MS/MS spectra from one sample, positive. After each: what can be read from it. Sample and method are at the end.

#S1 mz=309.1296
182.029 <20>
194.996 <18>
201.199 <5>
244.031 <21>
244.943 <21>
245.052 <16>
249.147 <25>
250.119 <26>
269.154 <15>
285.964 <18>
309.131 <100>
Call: Tentative composition C14H22NaO6+. Another ion of the same compound would help confirm this. Retention 49 s.

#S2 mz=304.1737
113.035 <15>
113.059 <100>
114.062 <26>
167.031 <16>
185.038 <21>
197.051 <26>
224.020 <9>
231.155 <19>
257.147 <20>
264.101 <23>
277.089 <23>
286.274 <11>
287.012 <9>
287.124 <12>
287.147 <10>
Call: Tentative composition C14H26NO6+. This scan alone may not settle the call. Some main peaks are unassigned, so the spectrum may be mixed. Retention 55 s.

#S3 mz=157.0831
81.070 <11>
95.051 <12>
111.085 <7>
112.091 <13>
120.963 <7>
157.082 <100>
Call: Tentative composition C6H14NaO3+. This scan alone may not settle the call. Retention 59 s.

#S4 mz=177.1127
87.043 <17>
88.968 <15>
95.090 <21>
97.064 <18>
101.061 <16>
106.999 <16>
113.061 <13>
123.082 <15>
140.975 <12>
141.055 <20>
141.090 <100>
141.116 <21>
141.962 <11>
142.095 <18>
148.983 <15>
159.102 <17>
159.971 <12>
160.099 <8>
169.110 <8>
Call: Tentative composition C8H17O4+. Retention 63 s.
Peak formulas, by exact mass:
- 159.102 C8H15O3+ loss of H2O
- 141.090 C8H13O2+ loss of 2 H2O
- 123.082 C8H11O+ loss of 3 H2O
- 113.061 C6H9O2+ loss of C2H8O2
- 101.061 C5H9O2+ loss of C3H8O2
- 97.064 C6H9O+ loss of C2H8O3
- 87.043 C4H7O2+ loss of C4H10O2

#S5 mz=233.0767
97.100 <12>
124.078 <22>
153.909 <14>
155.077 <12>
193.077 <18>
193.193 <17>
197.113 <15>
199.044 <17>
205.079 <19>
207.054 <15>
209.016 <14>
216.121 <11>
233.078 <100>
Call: Tentative composition C11H14NaO4+. This scan alone may not settle the call. Retention 79 s.

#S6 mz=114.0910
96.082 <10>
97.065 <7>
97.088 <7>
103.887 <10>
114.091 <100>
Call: Ion C6H12NO+, likely [M+H]+ of C6H11NO; structure open. Retention 83 s.
Peak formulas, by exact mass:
- 114.091 C6H12NO+ (precursor)
- 97.065 C6H9O+ loss of NH3
- 96.082 C6H10N+ loss of H2O
Chance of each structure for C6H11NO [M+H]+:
- 1-amino-2-methylpent-1-en-3-one, CCC(=O)C(C)=CN: 0.07
- 6-oxa-2-azabicyclo[3.2.1]octane, C1CC2CC(CO2)N1: 0.05
- none of these: 0.88

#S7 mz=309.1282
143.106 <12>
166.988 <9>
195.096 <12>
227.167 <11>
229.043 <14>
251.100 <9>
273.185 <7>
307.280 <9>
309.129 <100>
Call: Tentative composition C14H22NaO6+. Another ion of the same compound would help confirm this. Retention 87 s.

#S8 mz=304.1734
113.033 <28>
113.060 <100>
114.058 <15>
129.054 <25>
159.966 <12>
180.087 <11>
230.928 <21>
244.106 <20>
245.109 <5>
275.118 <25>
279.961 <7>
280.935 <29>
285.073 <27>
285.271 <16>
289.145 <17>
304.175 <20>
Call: Tentative composition C14H26NO6+. This scan alone may not settle the call. Retention 93 s.

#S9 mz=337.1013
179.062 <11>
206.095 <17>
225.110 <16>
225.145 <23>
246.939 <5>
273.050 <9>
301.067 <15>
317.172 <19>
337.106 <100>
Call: Tentative composition C18H18NaO5+. Another ion of the same compound would help confirm this. Retention 93 s.

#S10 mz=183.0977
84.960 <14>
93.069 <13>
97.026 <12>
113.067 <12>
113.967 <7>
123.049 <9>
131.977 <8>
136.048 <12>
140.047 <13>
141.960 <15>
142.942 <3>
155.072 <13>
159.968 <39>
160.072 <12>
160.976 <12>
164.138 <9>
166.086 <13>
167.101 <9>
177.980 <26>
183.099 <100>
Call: Tentative composition C6H11N6O+. This scan alone may not settle the call. Some main peaks are unassigned, so the spectrum may be mixed. Retention 97 s.

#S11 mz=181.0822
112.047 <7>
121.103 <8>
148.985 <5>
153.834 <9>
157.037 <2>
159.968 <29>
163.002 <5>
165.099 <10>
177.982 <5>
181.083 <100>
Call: Reads as inorganic or metal-containing ion. This scan alone may not settle the call. Retention 100 s.

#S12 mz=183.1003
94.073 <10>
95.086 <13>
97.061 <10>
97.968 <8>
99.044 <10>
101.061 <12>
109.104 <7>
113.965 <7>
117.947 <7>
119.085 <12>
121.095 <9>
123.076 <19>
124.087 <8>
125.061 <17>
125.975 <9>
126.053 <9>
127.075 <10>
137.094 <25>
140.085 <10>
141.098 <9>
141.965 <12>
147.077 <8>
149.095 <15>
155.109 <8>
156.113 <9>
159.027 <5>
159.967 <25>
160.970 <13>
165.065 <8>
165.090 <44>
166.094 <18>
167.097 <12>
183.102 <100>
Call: Tentative composition C10H15O3+. Retention 118 s.

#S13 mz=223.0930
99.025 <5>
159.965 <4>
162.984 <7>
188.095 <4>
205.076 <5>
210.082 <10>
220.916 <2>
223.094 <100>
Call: Tentative composition C10H16NaO4+. This scan alone may not settle the call. Retention 119 s.

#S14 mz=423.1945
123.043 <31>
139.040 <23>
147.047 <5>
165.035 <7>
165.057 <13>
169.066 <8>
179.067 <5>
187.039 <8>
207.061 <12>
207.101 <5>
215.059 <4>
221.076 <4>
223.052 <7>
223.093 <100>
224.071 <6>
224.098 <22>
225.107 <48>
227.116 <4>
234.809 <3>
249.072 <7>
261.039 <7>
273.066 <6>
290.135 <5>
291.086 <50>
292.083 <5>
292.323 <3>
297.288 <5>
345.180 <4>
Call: Tentative composition C20H32NaO8+. This scan alone may not settle the call. Retention 121 s.
Peak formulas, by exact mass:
- 291.086 C13H16NaO6+
- 249.072 C11H14NaO5+
- 225.107 C10H18NaO4+
- 223.093 C10H16NaO4+
- 207.061 C9H12NaO4+
- 187.039 C11H7O3+
- 179.067 C8H12NaO3+
- 169.066 C12H9O+
- 139.040 C7H7O3+

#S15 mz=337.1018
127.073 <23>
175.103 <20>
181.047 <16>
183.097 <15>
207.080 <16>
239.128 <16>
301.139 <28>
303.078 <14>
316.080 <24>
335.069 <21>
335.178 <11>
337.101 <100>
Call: Tentative composition C18H18NaO5+. Another ion of the same compound would help confirm this. Retention 126 s.

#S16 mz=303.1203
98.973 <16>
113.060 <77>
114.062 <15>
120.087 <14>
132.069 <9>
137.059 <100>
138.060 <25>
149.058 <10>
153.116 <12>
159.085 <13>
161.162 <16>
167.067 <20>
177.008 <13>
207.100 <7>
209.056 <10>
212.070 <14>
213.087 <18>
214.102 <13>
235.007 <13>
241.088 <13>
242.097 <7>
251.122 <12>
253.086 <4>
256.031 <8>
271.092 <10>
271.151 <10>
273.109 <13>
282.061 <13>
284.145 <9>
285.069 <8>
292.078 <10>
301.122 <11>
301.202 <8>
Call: Ion formula C17H19O5+; adduct and structure open. This scan alone may not settle the call. Some main peaks are unassigned, so the spectrum may be mixed. Retention 128 s.

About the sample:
MS platform: maXis
This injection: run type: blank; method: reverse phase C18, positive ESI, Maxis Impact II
Project: Lululemon clothes study
Tags: clothes, beauty
MassIVE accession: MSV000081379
